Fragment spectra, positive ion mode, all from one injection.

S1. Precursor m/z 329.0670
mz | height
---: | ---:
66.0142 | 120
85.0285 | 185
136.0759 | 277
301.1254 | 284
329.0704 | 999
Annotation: Likely formula C13H14N4O3S ([M+Na]+, ion C13H14N4NaO3S+). Likely class: Benzene and substituted derivatives. This ion alone may not settle the call. RT 143 s.
Annotated peaks: 85.0285 C4H5O2+ | 136.0759 C8H10NO+ | 329.0704 precursor

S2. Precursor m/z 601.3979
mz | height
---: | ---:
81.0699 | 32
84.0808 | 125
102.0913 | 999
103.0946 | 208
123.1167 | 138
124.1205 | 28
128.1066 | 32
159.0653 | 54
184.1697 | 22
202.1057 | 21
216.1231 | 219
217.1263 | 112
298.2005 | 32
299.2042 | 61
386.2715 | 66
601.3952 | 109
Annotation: Fragments with one fitting formula: 159.0653 C7H11O4+, 123.1167 C9H15+, 102.0913 C5H12NO+, 84.0808 C5H10N+. RT 159 s.

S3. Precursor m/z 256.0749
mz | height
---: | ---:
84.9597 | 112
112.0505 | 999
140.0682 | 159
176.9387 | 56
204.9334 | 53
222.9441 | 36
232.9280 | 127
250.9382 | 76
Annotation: Likely formula C10H13N3O3S ([M+H]+, ion C10H14N3O3S+). This ion alone may not settle the call. RT 77 s.
Annotated peaks: 112.0505 C4H6N3O+

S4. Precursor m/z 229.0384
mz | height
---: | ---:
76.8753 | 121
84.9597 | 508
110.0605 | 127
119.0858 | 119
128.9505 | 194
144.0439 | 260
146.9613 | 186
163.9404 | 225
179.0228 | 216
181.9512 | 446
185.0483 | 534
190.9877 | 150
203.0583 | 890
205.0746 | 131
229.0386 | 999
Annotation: Mass differences fit CO2 to 185.0483. Fragments with one fitting formula: 110.0605 C6H8NO+. RT 148 s.

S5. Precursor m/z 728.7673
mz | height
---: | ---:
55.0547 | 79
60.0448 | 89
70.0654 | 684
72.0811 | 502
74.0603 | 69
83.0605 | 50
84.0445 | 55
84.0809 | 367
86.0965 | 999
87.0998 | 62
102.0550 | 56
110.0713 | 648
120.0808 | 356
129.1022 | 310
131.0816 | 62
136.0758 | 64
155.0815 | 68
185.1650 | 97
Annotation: Fragments with one fitting formula: 155.0815 C7H11N2O2+, 136.0758 C8H10NO+, 131.0816 C5H11N2O2+, 129.1022 C6H13N2O+, 120.0808 C8H10N+, 110.0713 C5H8N3+, 102.0550 C4H8NO2+, 86.0965 C5H12N+, 84.0809 C5H10N+, 84.0445 C4H6NO+, 83.0605 C4H7N2+, 74.0603 C3H8NO+, 72.0811 C4H10N+, 70.0654 C4H8N+, 60.0448 C2H6NO+, 55.0547 C4H7+. Possible markers: 120.0808 (phenylalanine immonium), 110.0713 (histidine immonium), 86.0965 (leucine or isoleucine immonium). RT 262 s.

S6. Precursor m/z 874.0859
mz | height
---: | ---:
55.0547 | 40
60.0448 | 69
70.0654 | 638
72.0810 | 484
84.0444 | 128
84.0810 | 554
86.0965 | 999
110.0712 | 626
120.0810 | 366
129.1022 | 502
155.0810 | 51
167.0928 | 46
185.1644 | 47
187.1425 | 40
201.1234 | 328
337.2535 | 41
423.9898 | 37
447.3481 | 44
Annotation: Fragments with one fitting formula: 129.1022 C6H13N2O+, 120.0810 C8H10N+, 110.0712 C5H8N3+, 86.0965 C5H12N+, 84.0810 C5H10N+, 84.0444 C4H6NO+, 72.0810 C4H10N+, 70.0654 C4H8N+, 60.0448 C2H6NO+. Possible markers: 120.0810 (phenylalanine immonium), 110.0712 (histidine immonium), 86.0965 (leucine or isoleucine immonium). RT 270 s.

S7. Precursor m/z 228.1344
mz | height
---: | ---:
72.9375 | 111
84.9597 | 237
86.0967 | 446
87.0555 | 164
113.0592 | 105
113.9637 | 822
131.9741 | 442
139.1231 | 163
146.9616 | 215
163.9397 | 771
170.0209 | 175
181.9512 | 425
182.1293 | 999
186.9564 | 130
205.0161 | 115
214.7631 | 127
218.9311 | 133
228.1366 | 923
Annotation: Tentative composition C10H18N3O3+. This ion alone may not settle the call. RT 90 s.

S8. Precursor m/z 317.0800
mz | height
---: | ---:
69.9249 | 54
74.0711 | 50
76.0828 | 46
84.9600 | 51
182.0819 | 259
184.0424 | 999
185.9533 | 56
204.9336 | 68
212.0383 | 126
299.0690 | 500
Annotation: Tentative composition C12H17N2O6S+. RT 61 s.
Annotated peaks: 182.0819 C9H12NO3+ | 184.0424 C8H10NO2S+ | 212.0383 C9H10NO3S+ | 299.0690 C12H15N2O5S+ (H2O lost)
